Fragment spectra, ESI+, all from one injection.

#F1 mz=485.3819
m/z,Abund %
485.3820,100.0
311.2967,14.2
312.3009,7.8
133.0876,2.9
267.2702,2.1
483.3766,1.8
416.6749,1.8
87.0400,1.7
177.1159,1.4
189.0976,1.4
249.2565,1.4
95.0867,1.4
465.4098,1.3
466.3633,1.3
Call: Ion formula probably C28H53O6+. This scan alone may not settle the call. Eluted at 8.0 min.

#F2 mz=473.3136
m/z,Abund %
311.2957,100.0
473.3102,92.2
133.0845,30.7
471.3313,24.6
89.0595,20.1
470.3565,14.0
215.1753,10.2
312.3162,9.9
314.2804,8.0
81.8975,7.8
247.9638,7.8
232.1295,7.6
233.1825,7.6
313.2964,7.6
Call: Ion formula probably C25H45O8+. This scan alone may not settle the call. Estimated probability 0.71. Eluted at 8.0 min.
Peaks: 473.3102 = C25H45O8+ precursor; 311.2957 = C20H39O2+ (loss of C5H6O6); 89.0595 = C4H9O2+

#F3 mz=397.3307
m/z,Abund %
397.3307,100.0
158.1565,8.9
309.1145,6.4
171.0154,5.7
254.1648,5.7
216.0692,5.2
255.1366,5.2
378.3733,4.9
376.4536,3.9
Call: Ion formula probably C22H46NaO4+. This ion alone may not settle the call. Eluted at 8.0 min.

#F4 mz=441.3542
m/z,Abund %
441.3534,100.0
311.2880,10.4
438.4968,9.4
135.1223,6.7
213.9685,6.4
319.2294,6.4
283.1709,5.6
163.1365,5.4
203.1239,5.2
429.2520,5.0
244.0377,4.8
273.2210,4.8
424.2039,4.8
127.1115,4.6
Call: Ion formula probably C26H49O5+. This scan alone may not settle the call. Eluted at 8.0 min.

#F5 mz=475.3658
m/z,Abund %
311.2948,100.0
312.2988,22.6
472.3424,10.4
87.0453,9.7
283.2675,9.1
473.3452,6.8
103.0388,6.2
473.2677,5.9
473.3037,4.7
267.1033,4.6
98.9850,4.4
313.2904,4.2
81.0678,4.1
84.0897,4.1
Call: Ion formula probably C26H51O7+. This scan alone may not settle the call. Estimated probability 0.82. Eluted at 8.1 min.
Peaks: 311.2948 = C20H39O2+ (loss of C6H12O5); 103.0388 = C4H7O3+

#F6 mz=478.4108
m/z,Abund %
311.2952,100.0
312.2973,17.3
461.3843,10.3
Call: The ion is C26H56NO6+. Much of the strong signal is not assigned to this ion. Eluted at 8.2 min.

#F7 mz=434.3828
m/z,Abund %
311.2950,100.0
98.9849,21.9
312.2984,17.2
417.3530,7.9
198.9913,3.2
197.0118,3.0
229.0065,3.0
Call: The ion is C24H52NO5+. Much of the strong signal is not assigned to this ion. Eluted at 8.2 min.

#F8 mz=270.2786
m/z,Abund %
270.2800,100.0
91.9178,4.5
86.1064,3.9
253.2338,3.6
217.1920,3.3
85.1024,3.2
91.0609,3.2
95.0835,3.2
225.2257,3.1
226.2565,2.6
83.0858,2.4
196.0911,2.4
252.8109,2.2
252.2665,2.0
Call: Ion formula probably C17H36NO+. Eluted at 8.2 min.

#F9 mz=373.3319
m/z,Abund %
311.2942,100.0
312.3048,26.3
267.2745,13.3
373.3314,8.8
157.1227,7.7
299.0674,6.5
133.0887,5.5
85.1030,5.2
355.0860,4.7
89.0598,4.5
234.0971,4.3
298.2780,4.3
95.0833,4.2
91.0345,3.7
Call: Ion C22H45O4+, likely [M+H]+ of C22H44O4; structure open. Estimated probability 0.83. Eluted at 8.2 min.
Peaks: 373.3314 = C22H45O4+ precursor; 311.2942 = C20H39O2+ (loss of C2H6O2); 157.1227 = C9H17O2+
Candidates for C22H44O4 [M+H]+, with the chance of each: 0.38 2-(2-hydroxyethoxy)ethyl octadecanoate, CCCCCCCCCCCCCCCCCC(=O)OCCOCCO; 0.23 2-(2-hydroxyethoxy)ethyl 16-methylheptadecanoate, CC(C)CCCCCCCCCCCCCCC(=O)OCCOCCO; 0.04 2-(2-hydroxyethoxy)ethyl 2-octyldecanoate, CCCCCCCCC(CCCCCCCC)C(=O)OCCOCCO; 0.35 something else

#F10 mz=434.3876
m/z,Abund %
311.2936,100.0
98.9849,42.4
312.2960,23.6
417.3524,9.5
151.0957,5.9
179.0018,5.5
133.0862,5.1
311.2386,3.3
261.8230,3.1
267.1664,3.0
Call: The ion is C24H52NO5+. Much of the strong signal is not assigned to this ion. Eluted at 8.2 min.

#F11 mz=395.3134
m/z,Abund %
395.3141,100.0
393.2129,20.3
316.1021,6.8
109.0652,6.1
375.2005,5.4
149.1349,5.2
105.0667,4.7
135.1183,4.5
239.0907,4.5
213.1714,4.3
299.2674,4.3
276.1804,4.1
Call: Ion formula probably C24H43O4+. This scan alone may not settle the call. Eluted at 8.2 min.

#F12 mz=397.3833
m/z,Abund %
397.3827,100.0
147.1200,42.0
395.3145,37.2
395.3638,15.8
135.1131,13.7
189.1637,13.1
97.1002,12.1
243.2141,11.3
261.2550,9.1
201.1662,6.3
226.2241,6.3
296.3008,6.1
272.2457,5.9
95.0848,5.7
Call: The ion is C29H49+. This scan alone may not settle the call. Eluted at 8.3 min.

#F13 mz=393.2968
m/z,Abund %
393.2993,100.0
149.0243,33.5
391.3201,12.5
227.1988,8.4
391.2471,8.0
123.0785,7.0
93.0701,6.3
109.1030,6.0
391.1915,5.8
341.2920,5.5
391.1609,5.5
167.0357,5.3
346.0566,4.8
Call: The ion is C22H42NaO4+. This scan alone may not settle the call. Eluted at 8.4 min.

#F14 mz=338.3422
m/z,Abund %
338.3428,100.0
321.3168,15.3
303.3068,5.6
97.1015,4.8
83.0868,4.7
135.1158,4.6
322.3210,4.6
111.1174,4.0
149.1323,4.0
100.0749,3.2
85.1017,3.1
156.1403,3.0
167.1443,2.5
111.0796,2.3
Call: The ion is C22H44NO+. Eluted at 8.4 min.

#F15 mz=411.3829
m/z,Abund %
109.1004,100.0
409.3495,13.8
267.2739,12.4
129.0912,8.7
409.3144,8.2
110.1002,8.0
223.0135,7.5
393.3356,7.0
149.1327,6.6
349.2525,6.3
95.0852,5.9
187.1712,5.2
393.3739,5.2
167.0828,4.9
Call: Ion formula probably C26H51O3+. Estimated probability 0.85. Eluted at 8.4 min.
Peaks: 393.3739 = C26H49O2+ (loss of H2O); 149.1327 = C11H17+; 129.0912 = C7H13O2+; 109.1004 = C8H13+; 95.0852 = C7H11+
Candidates for C26H50O3 [M+H]+, with the chance of each: 0.16 4-(oxolan-2-yl)butan-2-yl octadecanoate, CCCCCCCCCCCCCCCCCC(=O)OC(C)CCC1CCCO1; 0.08 octyl (Z,12R)-12-hydroxyoctadec-9-enoate, CCCCCCCCOC(=O)CCCCCCCC=CCC(O)CCCCCC; 0.05 6-(oxiran-2-yl)hexyl octadecanoate, CCCCCCCCCCCCCCCCCC(=O)OCCCCCCC1CO1; 0.05 Ethyl 14-oxotetracosanoate, CCCCCCCCCCC(=O)CCCCCCCCCCCCC(=O)OCC; 0.66 something else

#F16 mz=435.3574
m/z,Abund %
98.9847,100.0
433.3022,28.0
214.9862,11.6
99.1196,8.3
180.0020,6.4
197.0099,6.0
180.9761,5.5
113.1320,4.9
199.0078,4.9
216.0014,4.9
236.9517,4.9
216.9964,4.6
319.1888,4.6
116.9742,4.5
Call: [M+H]+ of C24H51O4P; best candidate, uncertain: Tris(2-ethylhexyl)phosphate, CCCCC(CC)COP(=O)(OCC(CC)CCCC)OCC(CC)CCCC. Class: Organic phosphoric acids and derivatives. Estimated probability 0.61. Eluted at 8.4 min.
Peaks: 113.1320 = C8H17+; 98.9847 = H4O4P+
Candidates for C24H51O4P [M+H]+, with the chance of each: 0.61 Tris(2-ethylhexyl)phosphate, CCCCC(CC)COP(=O)(OCC(CC)CCCC)OCC(CC)CCCC; 0.08 dodecyl dihexyl phosphate, CCCCCCCCCCCCOP(=O)(OCCCCCC)OCCCCCC; 0.06 trioctyl phosphate, CCCCCCCCOP(=O)(OCCCCCCCC)OCCCCCCCC; 0.03 didodecyl hydrogen phosphate, CCCCCCCCCCCCOP(=O)(O)OCCCCCCCCCCCC; 0.22 something else

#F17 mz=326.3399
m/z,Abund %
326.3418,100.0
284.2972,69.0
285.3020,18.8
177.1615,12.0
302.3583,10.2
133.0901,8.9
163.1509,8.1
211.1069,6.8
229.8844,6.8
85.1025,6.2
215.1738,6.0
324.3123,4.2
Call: Ion formula probably C21H44NO+. This scan alone may not settle the call. Eluted at 8.4 min.

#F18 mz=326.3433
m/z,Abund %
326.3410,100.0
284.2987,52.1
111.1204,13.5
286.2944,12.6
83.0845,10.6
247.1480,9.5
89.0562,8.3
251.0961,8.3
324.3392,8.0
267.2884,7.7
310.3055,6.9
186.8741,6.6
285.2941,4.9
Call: The ion is C21H44NO+. This scan alone may not settle the call. Eluted at 8.4 min.

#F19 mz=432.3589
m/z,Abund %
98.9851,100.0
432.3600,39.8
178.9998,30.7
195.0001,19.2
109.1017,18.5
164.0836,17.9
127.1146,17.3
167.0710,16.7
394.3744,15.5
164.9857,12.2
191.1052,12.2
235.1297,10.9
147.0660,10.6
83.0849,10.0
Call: Low-mass fragments fit 109.1017 C8H13+, 83.0849 C6H11+. Eluted at 8.5 min.

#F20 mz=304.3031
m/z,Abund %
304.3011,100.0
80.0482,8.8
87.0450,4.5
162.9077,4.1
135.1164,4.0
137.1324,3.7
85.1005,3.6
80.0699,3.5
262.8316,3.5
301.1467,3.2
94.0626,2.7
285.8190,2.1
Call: Low-mass fragments fit 85.1005 C6H13+. Eluted at 8.5 min.

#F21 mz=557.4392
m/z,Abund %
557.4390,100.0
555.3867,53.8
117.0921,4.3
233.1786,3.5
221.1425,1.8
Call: Ion formula probably C30H62NaO7+. This ion alone may not settle the call. Eluted at 8.5 min.

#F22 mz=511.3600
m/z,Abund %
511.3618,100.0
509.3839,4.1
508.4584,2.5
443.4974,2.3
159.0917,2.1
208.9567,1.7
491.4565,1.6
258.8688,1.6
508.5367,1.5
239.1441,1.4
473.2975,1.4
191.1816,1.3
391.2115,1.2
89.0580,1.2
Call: Ion formula probably C27H52NaO7+. This ion alone may not settle the call. Eluted at 8.5 min.

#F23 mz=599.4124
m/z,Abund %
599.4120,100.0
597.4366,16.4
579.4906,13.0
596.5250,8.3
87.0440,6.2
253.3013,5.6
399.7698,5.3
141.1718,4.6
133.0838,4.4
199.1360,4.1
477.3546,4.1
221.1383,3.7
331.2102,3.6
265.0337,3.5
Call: Ion formula probably C33H59O9+. This scan alone may not settle the call. Eluted at 8.5 min.

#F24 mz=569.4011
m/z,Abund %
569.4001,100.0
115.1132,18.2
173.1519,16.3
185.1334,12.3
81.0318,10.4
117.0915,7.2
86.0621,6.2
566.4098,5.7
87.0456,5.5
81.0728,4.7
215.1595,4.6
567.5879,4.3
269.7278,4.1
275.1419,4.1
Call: Ion formula probably C30H58NaO8+. This scan alone may not settle the call. Eluted at 8.6 min.

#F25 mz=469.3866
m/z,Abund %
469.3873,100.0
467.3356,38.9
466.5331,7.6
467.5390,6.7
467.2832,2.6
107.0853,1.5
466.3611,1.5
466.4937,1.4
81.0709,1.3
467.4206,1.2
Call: Ion formula probably C26H54NaO5+. This ion alone may not settle the call. Eluted at 8.6 min.

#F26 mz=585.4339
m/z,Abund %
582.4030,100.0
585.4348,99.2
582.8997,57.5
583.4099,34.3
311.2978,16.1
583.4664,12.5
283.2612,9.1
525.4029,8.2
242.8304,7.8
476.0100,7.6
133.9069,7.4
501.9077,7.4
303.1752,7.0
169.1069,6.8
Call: Unknown. Eluted at 8.6 min.

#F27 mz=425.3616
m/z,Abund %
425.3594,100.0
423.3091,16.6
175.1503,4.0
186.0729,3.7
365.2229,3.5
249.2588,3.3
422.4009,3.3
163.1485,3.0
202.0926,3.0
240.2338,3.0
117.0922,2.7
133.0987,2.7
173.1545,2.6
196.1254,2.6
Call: Ion formula probably C26H49O4+. This scan alone may not settle the call. Eluted at 8.6 min.

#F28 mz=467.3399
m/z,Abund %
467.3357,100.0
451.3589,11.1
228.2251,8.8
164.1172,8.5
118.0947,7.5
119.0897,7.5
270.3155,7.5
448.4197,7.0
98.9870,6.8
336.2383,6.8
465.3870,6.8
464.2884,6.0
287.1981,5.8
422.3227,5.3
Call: Ion formula probably C27H47O6+. This scan alone may not settle the call. Eluted at 8.6 min.

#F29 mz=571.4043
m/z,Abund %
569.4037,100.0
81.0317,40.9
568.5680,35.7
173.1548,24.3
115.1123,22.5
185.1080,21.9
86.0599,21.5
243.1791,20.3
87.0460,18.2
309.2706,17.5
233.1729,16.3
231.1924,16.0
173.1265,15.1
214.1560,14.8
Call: Low-mass fragments fit 115.1123 C7H15O+, 86.0599 C4H8NO+. Eluted at 8.6 min.

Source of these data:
Species: Homo sapiens
Acquired on: maXis
Study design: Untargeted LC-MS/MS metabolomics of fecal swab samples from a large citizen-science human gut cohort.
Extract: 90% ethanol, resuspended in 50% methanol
Clinical group: unhealthy (not otherwise specified)
Material: feces
Study: AmericanGut3K dataset
